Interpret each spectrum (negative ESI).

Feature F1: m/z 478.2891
mass 478.291 y 12 label precursor | mass 281.246 y 100 label C18H33O2- | mass 196.036 y 5
ID: Tentatively the lipid LPE 18:1 (C23H46NO7P, [M-H]-). Estimated probability 0.56. Retention time: 3.1 min. CE 30.

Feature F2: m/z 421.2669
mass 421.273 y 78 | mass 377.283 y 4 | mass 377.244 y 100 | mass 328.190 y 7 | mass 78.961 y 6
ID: Candidate ion formulas, none certain: C23H37N2O5- (score 0.08, explains 69%). Retention time: 3.2 min. CE 30.

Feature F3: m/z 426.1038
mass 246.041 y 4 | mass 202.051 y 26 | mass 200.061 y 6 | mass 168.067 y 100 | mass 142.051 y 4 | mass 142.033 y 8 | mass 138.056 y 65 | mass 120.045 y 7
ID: Small ions: 168.067 C8H10NO3-, 138.056 C7H8NO2-. Candidate ion formulas, none certain: C15H24NO11S- (score 0.16, explains 86%). Retention time: 3.2 min. CE 30.

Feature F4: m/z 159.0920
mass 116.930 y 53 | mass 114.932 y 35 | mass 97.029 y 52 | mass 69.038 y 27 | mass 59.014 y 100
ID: Best ion formula, uncertain: C10H11N2-. Much of the strong signal is not assigned to this ion. Retention time: 3.2 min. CE 30.

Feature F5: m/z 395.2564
mass 377.261 y 8 | mass 274.937 y 8 | mass 148.007 y 14 | mass 145.018 y 3 | mass 144.072 y 8 | mass 78.959 y 100 label O3P- | mass 70.028 y 15
ID: Best ion formula, uncertain: C19H40O6P-. This scan alone may not settle the call. Estimated probability 0.71. Retention time: 3.2 min. CE 30.

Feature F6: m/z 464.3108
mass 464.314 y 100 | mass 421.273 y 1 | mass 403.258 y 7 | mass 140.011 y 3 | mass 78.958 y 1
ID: Ion formula C23H47NO6P-; adduct and structure open. Retention time: 3.2 min. CE 30.

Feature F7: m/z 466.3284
mass 466.330 y 100 label precursor | mass 405.276 y 4 label C21H42O5P- | mass 377.242 y 1 | mass 168.042 y 1 label C4H11NO4P- | mass 140.011 y 2 label C2H7NO4P- | mass 78.959 y 1 label O3P-
ID: Tentatively the lipid LPE O-18:0 (C23H50NO6P, [M-H]-). Estimated probability 0.58. Retention time: 3.2 min. CE 30.

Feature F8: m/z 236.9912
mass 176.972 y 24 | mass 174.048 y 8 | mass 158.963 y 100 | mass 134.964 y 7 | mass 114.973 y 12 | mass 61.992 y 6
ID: Likely inorganic or metal-containing ion. Estimated probability 0.80. Retention time: 3.2 min. CE 30.

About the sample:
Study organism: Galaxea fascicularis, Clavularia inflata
Instrument: ABI Sciex 6600 TripleTOF
Study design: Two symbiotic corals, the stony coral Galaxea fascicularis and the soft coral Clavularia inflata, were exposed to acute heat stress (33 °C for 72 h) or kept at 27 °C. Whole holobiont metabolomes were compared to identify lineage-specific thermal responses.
Sample: treatment: heat stress (33 °C); material: whole coral holobiont; time: 72 h; method: HILIC, negative mode
Title: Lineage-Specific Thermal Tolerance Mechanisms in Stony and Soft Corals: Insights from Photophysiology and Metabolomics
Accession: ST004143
